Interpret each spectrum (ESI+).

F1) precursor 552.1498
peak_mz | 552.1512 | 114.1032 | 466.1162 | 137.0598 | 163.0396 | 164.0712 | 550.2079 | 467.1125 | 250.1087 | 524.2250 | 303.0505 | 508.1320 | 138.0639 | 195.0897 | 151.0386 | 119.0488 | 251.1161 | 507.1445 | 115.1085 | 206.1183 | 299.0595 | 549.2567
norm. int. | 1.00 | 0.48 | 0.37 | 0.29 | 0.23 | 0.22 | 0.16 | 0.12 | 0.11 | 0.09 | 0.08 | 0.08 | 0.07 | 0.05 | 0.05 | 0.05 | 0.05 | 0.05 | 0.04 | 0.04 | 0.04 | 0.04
Low-mass fragments fit 151.0386 C8H7O3+, 119.0488 C8H7O+. tR 4.1 min.

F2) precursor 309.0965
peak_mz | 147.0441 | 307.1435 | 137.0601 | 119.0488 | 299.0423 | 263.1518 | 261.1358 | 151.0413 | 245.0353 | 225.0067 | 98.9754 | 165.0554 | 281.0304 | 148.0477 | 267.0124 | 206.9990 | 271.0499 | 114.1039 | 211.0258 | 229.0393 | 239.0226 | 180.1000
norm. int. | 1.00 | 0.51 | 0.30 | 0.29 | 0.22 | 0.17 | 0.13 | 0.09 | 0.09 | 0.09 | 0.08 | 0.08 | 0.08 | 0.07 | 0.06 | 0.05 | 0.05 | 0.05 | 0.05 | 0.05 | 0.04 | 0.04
Ion C15H17O7+, likely [M+H]+ of C15H16O7; structure open. This scan alone may not settle the call. tR 4.2 min.
Assigned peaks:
- m/z 165.0554 C9H9O3+ (C6H8O4 lost)
- m/z 147.0441 C9H7O2+ (C6H10O5 lost)
- m/z 119.0488 C8H7O+ (C7H10O6 lost)

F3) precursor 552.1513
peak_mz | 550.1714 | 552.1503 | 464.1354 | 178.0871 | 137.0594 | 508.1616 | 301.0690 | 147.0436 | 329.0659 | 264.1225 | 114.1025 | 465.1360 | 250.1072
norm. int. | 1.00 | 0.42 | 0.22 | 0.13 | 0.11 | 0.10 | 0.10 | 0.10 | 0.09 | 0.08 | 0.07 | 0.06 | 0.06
Neutral losses: CO2 to 508.1616. Low-mass fragments fit 114.1025 C5H12N3+. tR 4.4 min.

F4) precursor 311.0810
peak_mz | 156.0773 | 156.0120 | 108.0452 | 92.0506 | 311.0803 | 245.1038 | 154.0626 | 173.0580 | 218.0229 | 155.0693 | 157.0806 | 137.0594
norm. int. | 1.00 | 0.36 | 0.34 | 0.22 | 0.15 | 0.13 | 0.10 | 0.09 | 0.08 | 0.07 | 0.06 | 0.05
[M+H]+ of C12H14N4O4S, probably Sulfadimethoxine, COc1cc(NS(=O)(=O)c2ccc(N)cc2)nc(OC)n1. tR 4.4 min.
Structure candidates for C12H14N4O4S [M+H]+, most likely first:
- Sulfadimethoxine, COc1cc(NS(=O)(=O)c2ccc(N)cc2)nc(OC)n1: 0.78
- sulphamoprine, COc1cc(OC)nc(NS(=O)(=O)c2ccc(N)cc2)n1: 0.09
- Sulfadoxine, COc1ncnc(NS(=O)(=O)c2ccc(N)cc2)c1OC: 0.05
- something else: 0.08
Assigned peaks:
- m/z 311.0803 C12H15N4O4S+ (precursor)
- m/z 245.1038 C12H13N4O2+ (H2O2S lost)
- m/z 218.0229 C6H8N3O4S+ (C6H7N lost)
- m/z 156.0773 C6H10N3O2+ (C6H5NO2S lost)
- m/z 156.0120 C6H6NO2S+ (C6H9N3O2 lost)
- m/z 154.0626 C8H10O3+•
- m/z 108.0452 C6H6NO+

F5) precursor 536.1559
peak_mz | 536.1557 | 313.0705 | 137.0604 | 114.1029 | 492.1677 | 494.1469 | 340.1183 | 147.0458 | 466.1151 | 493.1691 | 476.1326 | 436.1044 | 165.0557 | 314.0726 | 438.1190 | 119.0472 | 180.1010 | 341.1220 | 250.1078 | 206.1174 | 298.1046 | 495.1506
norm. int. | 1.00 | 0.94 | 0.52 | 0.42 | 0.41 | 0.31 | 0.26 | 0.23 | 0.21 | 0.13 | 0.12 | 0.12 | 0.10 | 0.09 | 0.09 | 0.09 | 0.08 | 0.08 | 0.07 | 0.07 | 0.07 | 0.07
Low-mass fragments fit 114.1029 C5H12N3+. tR 4.4 min.

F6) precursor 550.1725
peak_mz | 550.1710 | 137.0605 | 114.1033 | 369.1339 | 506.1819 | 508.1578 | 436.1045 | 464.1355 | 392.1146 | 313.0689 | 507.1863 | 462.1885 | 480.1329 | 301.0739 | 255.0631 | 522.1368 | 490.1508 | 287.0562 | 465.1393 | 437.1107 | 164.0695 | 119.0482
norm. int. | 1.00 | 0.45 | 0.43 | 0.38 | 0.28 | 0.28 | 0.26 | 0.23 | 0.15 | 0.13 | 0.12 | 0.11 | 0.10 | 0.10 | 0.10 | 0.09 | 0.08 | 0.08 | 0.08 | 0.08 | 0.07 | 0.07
Neutral losses: CO2 to 506.1819, C2H4O2 to 490.1508. tR 4.5 min.

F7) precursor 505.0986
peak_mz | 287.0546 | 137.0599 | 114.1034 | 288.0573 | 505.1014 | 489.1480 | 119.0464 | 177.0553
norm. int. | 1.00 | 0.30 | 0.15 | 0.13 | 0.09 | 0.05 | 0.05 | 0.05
Best ion formula, uncertain: C23H21O13+. tR 4.5 min.
Structure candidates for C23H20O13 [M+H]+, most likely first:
- CC(=O)OC1C(Oc2cc(O)c3c(=O)cc(-c4ccc(O)c(O)c4)oc3c2)OC(C(=O)O)C(O)C1O: 0.07
- CC(=O)OC1C(Oc2cc(-c3cc(=O)c4c(O)cc(O)cc4o3)ccc2O)OC(C(=O)O)C(O)C1O: 0.06
- Luteolin 3'-(3''-acetylglucuronide), CC(=O)OC1C(O)C(Oc2cc(-c3cc(=O)c4c(O)cc(O)cc4o3)ccc2O)OC(C(=O)O)C1O: 0.03
- something else: 0.84
Assigned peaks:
- m/z 505.1014 C23H21O13+ (precursor)
- m/z 287.0546 C15H11O6+
- m/z 177.0553 C10H9O3+

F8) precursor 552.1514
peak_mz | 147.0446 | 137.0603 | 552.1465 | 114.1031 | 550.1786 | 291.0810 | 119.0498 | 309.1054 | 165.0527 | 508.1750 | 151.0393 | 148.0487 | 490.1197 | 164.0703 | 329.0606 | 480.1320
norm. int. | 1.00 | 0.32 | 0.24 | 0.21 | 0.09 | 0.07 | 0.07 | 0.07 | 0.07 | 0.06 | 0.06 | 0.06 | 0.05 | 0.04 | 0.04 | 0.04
Low-mass fragments fit 114.1031 C5H12N3+. tR 4.5 min.

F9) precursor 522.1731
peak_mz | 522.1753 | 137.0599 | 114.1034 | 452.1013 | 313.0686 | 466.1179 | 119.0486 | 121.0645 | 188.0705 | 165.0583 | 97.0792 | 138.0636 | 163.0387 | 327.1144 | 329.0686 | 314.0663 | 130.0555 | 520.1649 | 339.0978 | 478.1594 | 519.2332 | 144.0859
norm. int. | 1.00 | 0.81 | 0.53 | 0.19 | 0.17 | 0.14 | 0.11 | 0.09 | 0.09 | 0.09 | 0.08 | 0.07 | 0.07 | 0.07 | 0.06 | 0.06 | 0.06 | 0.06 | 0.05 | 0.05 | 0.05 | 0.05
Low-mass fragments fit 121.0645 C8H9O+. tR 4.5 min.

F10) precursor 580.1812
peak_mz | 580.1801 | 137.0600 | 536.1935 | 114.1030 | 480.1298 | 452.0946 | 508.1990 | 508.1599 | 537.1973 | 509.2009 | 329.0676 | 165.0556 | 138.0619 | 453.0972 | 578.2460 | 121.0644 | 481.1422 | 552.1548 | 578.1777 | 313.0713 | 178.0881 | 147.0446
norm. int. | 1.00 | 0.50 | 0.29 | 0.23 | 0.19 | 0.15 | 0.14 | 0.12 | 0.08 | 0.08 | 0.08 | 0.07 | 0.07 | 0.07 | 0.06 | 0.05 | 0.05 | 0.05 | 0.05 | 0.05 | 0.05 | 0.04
Low-mass fragments fit 121.0644 C8H9O+, 114.1030 C5H12N3+. tR 4.7 min.

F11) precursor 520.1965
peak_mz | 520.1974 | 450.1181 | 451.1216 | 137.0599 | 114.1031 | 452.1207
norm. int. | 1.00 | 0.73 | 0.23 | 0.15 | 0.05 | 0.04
Low-mass fragments fit 114.1031 C5H12N3+. tR 4.7 min.

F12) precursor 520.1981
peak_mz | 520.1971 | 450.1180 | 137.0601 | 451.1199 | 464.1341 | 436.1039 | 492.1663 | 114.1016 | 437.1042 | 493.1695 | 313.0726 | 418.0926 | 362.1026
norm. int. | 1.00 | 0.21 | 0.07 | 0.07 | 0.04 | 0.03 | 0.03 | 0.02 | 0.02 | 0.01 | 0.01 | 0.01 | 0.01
Neutral losses: C2H4 to 492.1663. tR 4.8 min.

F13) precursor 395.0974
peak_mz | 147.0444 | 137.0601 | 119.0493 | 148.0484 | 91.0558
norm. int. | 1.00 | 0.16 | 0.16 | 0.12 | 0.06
Best ion formula, uncertain: C18H19O10+. tR 4.8 min.
Assigned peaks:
- m/z 147.0444 C9H7O2+
- m/z 119.0493 C8H7O+

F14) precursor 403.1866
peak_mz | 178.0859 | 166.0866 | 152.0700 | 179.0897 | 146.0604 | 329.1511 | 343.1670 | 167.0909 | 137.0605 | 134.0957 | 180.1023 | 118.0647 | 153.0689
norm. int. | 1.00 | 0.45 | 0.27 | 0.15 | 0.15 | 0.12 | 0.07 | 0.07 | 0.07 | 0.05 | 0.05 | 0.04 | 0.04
Best ion formula, uncertain: C21H27N2O6+. tR 4.9 min.
Structure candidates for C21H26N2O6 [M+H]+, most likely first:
- COC(=O)CCc1c(Cc2[nH]c(C=O)c(C)c2CCC(=O)OC)[nH]c(C=O)c1C: 0.12
- something else: 0.88
Assigned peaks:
- m/z 180.1023 C10H14NO2+
- m/z 178.0859 C10H12NO2+
- m/z 166.0866 C9H12NO2+
- m/z 152.0700 C8H10NO2+
- m/z 146.0604 C9H8NO+
- m/z 134.0957 C9H12N+
- m/z 118.0647 C8H8N+

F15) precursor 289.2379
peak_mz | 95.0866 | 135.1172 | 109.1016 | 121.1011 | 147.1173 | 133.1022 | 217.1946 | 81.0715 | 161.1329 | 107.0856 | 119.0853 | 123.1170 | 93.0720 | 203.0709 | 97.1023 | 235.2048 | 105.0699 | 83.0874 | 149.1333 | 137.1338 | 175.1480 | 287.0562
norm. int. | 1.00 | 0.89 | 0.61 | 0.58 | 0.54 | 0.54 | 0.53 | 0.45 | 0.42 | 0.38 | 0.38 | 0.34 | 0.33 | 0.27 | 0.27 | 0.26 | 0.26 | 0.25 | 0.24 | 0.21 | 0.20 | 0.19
Composition C16H33O4+; not identified further. tR 5.3 min.
Assigned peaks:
- m/z 235.2048 C16H27O+ (3 H2O lost)
- m/z 217.1946 C16H25+ (H8O4 lost)
- m/z 175.1480 C13H19+ (C3H14O4 lost)
- m/z 149.1333 C11H17+ (C5H16O4 lost)
- m/z 147.1173 C11H15+ (C5H18O4 lost)
- m/z 135.1172 C10H15+ (C6H18O4 lost)
- m/z 123.1170 C9H15+ (C7H18O4 lost)
- m/z 121.1011 C9H13+ (C7H20O4 lost)
- m/z 119.0853 C9H11+ (C7H22O4 lost)
- m/z 109.1016 C8H13+ (C8H20O4 lost)
- m/z 107.0856 C8H11+ (C8H22O4 lost)
- m/z 105.0699 C8H9+ (C8H24O4 lost)

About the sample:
Source given for the study: food metagenome
Instrument: maXis
Preparation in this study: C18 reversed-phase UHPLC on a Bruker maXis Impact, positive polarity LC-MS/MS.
Setting: food
Material: olive
Method: maXis Impact C18 RP-UHPLC positive mode
Dataset: GFOP CMI workshop test data
Tags: CMI workshop
